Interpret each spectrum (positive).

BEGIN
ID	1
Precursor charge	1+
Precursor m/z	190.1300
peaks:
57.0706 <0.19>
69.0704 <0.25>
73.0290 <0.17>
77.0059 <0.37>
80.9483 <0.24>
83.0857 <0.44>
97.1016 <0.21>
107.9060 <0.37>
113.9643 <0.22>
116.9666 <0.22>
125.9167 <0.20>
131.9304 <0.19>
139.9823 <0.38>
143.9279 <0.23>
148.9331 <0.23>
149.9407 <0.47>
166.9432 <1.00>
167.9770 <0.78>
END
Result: Low-mass fragments fit 97.1016 C7H13+, 83.0857 C6H11+. It comes off at 0.2 min.

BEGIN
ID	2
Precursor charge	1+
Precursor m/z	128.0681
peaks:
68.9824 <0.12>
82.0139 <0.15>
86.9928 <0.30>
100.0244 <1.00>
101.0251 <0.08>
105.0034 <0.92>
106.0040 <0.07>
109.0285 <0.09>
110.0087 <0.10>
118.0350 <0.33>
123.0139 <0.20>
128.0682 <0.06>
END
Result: Likely magnesium adduct ion: MgC5H12O2+. It comes off at 0.2 min.

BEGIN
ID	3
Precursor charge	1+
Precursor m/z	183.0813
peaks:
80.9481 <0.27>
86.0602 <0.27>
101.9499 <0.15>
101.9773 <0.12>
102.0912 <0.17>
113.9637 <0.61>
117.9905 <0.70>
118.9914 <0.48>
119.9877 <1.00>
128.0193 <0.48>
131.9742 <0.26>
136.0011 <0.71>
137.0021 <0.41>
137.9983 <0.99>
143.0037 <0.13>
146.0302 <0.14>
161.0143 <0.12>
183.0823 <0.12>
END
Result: Unassigned. It comes off at 0.3 min.

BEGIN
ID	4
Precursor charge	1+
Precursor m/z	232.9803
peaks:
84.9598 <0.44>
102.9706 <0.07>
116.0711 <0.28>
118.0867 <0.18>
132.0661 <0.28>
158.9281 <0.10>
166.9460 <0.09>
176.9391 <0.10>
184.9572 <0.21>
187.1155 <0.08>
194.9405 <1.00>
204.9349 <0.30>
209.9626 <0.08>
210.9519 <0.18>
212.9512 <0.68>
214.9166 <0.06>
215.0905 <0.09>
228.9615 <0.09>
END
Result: Likely inorganic or metal-containing ion. It comes off at 0.4 min.

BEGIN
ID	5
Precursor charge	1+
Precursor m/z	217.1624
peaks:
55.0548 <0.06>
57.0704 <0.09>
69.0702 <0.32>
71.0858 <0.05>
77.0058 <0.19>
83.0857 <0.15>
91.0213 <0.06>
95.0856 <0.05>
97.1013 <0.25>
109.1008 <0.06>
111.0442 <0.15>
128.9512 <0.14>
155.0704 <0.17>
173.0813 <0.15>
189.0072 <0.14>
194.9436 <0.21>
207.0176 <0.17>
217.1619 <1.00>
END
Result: Ion C12H25OS+, likely [M+H]+ of C12H24OS; structure open. It comes off at 0.6 min.

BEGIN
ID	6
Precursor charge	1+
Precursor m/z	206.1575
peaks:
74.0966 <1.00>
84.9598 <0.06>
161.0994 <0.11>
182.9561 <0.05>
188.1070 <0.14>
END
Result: Ion formula probably C10H24NOS+. This ion alone may not settle the call. It comes off at 1.3 min.
Peak assignments: 161.0994 = C8H17OS+ loss of C2H7N

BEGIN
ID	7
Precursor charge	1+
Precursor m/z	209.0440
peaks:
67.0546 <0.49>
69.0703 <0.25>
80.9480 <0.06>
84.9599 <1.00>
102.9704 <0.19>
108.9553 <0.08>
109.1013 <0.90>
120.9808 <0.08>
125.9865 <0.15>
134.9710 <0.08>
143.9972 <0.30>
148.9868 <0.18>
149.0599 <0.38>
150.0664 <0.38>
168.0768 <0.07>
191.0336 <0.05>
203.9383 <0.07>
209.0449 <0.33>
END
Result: Ion formula probably C10H9O5+. This ion alone may not settle the call. Some main peaks are unassigned, so the spectrum may be mixed. It comes off at 1.5 min.

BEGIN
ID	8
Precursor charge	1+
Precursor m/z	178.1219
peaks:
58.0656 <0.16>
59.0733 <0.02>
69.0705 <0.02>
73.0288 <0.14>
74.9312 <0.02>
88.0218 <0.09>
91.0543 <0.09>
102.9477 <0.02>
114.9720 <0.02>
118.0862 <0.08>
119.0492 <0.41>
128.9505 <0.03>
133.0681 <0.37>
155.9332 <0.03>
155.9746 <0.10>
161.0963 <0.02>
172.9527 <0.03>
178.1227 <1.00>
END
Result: The ion is C11H16NO+. It comes off at 1.5 min.

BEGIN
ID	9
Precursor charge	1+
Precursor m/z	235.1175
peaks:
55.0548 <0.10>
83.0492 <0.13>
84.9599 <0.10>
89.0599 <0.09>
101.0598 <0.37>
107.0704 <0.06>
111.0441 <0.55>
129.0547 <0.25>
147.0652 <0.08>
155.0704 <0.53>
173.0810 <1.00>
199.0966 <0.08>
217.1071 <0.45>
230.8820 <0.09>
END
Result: [M+H]+ of C10H18O6; best candidate, uncertain: 6-[2-(2-hydroxyethoxy)ethoxy]-6-oxohexanoic acid, O=C(O)CCCCC(=O)OCCOCCO. Class: Hydroxy acids and derivatives. It comes off at 1.7 min.
Chance of each structure for C10H18O6 [M+H]+: 6-[2-(2-hydroxyethoxy)ethoxy]-6-oxohexanoic acid, O=C(O)CCCCC(=O)OCCOCCO (0.53); bis(2-hydroxyethyl) hexanedioate, O=C(CCCCC(=O)OCCO)OCCO (0.18); other (0.29)
Peak assignments: 217.1071 = C10H17O5+ loss of H2O; 199.0966 = C10H15O4+ loss of 2 H2O; 173.0810 = C8H13O4+ loss of C2H6O2; 155.0704 = C8H11O3+ loss of C2H8O3; 147.0652 = C6H11O4+ loss of C4H8O2; 129.0547 = C6H9O3+ loss of C4H10O3; 111.0441 = C6H7O2+ loss of C4H12O4; 107.0704 = C4H11O3+ loss of C6H8O3; 101.0598 = C5H9O2+ loss of C5H10O4; 89.0599 = C4H9O2+ loss of C6H10O4; 83.0492 = C5H7O+ loss of C5H12O5; 55.0548 = C4H7+ loss of C6H12O6

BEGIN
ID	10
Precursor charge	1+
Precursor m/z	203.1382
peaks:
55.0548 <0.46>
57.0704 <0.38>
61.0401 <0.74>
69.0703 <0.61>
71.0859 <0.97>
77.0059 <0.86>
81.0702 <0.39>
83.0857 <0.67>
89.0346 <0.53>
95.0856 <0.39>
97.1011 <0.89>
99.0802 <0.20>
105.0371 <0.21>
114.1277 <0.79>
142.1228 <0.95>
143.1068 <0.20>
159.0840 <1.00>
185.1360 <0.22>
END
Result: Low-mass fragments fit 114.1277 C7H16N+, 97.1011 C7H13+, 95.0856 C7H11+, 83.0857 C6H11+, 81.0702 C6H9+, 71.0859 C5H11+, 69.0703 C5H9+, 57.0704 C4H9+, 55.0548 C4H7+. It comes off at 1.8 min.

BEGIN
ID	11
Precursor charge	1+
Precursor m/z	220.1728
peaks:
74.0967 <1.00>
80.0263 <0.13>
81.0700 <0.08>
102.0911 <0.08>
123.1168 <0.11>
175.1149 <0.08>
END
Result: Candidate ion formulas, none certain: C11H26NOS+, score 0.71. If right, neutral C11H25NOS, [M+H]+. If C11H26NOS+: main product ions: 175.1149 C9H19OS+, 123.1168 C9H15+, 102.0911 C5H12NO+, 81.0700 C6H9+, 74.0967 C4H12N+. It comes off at 1.8 min.

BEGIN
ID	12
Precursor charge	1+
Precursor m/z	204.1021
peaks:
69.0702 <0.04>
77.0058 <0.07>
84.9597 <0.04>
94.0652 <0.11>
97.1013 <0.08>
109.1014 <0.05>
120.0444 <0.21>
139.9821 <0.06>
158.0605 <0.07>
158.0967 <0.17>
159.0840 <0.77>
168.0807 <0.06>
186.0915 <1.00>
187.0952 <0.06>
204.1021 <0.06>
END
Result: Ion C12H14NO2+, likely [M+H]+ of C12H13NO2; structure open. It comes off at 2.0 min.
Peak assignments: 204.1021 = C12H14NO2+ (precursor); 186.0915 = C12H12NO+ loss of H2O; 168.0807 = C12H10N+ loss of 2 H2O; 158.0967 = C11H12N+ loss of CH2O2; 158.0605 = C10H8NO+ loss of C2H6O; 120.0444 = C7H6NO+ loss of C5H8O; 94.0652 = C6H8N+ loss of C6H6O2; 69.0702 = C5H9+ loss of C7H5NO2

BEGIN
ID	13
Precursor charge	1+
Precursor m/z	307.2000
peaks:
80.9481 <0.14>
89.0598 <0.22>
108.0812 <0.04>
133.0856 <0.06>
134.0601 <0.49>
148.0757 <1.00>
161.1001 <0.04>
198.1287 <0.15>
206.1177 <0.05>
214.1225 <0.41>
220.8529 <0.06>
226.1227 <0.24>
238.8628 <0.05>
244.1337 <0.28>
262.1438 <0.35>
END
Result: Low-mass fragments fit 89.0598 C4H9O2+. Candidate ion formulas, none certain: C17H27N2O3+, score 0.15. It comes off at 2.1 min.

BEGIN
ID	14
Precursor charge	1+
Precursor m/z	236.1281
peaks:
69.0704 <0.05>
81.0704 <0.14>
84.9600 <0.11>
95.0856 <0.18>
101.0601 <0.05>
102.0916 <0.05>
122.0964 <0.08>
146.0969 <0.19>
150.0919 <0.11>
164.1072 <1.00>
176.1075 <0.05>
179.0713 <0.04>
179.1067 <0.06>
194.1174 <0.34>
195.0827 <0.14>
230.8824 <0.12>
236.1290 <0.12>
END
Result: Ion C13H18NO3+, likely [M+H]+ of C13H17NO3; structure open. It comes off at 2.3 min.
Peak assignments: 236.1290 = C13H18NO3+ (precursor); 194.1174 = C11H16NO2+ loss of C2H2O; 179.1067 = C11H15O2+ loss of C2H3NO; 179.0713 = C10H11O3+ loss of C3H7N; 176.1075 = C11H14NO+ loss of C2H4O2; 164.1072 = C10H14NO+ loss of C3H4O2; 150.0919 = C9H12NO+ loss of C4H6O2; 146.0969 = C10H12N+ loss of C3H6O3; 122.0964 = C8H12N+ loss of C5H6O3; 102.0916 = C5H12NO+ loss of C8H6O2; 101.0601 = C5H9O2+ loss of C8H9NO; 95.0856 = C7H11+ loss of C6H7NO3; 81.0704 = C6H9+ loss of C7H9NO3; 69.0704 = C5H9+ loss of C8H9NO3

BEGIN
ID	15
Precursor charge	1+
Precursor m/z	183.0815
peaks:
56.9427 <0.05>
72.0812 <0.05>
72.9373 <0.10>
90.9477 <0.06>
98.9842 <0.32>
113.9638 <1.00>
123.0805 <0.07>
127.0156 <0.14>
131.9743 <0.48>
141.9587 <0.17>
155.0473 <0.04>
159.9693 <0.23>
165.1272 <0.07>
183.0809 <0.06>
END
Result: The ion is C8H16NaOS+. This ion alone may not settle the call. Some main peaks are unassigned, so the spectrum may be mixed. It comes off at 2.4 min.

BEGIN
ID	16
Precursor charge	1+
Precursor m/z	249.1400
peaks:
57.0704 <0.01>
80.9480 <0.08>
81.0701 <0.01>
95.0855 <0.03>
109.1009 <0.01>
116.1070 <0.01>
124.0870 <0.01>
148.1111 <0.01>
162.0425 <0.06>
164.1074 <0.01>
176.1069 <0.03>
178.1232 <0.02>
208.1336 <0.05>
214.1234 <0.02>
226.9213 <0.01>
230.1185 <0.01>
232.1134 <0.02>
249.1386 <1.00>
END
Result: Losses from the precursor: NH3 to 232.1134. Low-mass fragments fit 109.1009 C8H13+, 95.0855 C7H11+, 81.0701 C6H9+, 57.0704 C4H9+. It comes off at 2.7 min.

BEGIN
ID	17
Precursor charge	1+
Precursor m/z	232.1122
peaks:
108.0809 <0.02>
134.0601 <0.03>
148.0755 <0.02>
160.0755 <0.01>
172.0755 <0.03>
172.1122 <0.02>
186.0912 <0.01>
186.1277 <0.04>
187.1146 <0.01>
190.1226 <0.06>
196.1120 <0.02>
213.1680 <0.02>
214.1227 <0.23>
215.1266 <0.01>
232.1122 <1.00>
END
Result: Low-mass fragments fit 108.0809 C7H10N+. It comes off at 2.8 min.

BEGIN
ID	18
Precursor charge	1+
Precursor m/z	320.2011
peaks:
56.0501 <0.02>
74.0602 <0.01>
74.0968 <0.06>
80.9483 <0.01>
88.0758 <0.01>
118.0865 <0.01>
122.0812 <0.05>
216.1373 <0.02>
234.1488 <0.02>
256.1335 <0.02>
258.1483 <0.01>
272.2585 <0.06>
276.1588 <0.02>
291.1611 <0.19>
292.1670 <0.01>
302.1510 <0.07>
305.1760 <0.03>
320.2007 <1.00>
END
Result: Low-mass fragments fit 122.0812 C4H12NO3+, 118.0865 C5H12NO2+, 88.0758 C4H10NO+, 74.0968 C4H12N+, 74.0602 C3H8NO+, 56.0501 C3H6N+. It comes off at 2.8 min.

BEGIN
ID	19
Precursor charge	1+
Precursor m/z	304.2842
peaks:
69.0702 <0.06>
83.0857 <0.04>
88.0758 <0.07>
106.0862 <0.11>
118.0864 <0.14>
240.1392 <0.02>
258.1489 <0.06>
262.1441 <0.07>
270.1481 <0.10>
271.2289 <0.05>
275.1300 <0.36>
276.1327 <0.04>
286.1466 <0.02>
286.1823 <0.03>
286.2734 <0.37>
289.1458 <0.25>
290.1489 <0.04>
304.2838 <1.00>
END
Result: Ion formula probably C17H38NO3+. It comes off at 2.8 min.

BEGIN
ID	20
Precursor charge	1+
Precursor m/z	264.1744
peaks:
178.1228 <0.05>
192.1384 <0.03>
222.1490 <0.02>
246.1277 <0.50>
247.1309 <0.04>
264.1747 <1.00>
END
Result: The ion is C19H22N+. This scan alone may not settle the call. It comes off at 2.9 min.

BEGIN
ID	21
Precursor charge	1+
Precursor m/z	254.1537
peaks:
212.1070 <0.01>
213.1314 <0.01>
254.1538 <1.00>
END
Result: Ion formula probably C17H20NO+. This ion alone may not settle the call. It comes off at 3.0 min.
Peak assignments: 254.1538 = C17H20NO+ (precursor); 212.1070 = C14H14NO+ loss of C3H6

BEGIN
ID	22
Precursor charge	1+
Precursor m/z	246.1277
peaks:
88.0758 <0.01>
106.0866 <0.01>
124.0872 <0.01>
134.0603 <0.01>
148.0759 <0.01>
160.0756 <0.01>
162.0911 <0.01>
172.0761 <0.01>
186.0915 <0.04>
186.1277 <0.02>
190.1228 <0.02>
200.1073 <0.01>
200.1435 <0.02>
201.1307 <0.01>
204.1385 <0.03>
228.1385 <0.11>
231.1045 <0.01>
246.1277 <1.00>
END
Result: Ion formula probably C18H16N+. This ion alone may not settle the call. It comes off at 3.1 min.

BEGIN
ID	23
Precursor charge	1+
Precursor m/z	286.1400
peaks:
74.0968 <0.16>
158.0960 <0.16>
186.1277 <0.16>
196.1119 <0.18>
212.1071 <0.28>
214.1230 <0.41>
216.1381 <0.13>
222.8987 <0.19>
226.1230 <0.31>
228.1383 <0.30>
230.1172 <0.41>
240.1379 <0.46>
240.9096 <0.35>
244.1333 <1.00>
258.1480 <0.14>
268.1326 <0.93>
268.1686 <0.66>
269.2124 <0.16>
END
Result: Low-mass fragments fit 158.0960 C11H12N+, 74.0968 C4H12N+. It comes off at 3.1 min.

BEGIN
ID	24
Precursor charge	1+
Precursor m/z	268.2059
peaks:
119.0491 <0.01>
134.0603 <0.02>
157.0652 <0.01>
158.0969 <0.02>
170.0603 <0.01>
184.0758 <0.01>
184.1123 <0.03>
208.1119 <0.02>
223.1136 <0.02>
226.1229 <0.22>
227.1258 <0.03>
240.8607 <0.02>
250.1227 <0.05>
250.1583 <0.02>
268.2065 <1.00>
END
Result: Ion formula probably C19H26N+. This ion alone may not settle the call. It comes off at 3.1 min.

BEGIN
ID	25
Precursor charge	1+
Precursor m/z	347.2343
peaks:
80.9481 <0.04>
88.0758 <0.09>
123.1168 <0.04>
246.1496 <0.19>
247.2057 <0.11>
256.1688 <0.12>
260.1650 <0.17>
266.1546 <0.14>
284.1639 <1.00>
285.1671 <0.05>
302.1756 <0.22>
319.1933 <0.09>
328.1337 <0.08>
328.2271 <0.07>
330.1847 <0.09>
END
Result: Losses from the precursor: C2H7N to 302.1756. Low-mass fragments fit 88.0758 C4H10NO+. Candidate ion formulas, none certain: C20H31N2O3+, score 0.10. It comes off at 3.1 min.

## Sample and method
Source given for the study: environmental samples
Mass spectrometer: Q Exactive
Preparation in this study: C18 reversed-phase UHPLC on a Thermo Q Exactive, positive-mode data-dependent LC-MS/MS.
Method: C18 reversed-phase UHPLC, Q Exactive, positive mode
Study: EMP 500 Metabolomics
Keywords: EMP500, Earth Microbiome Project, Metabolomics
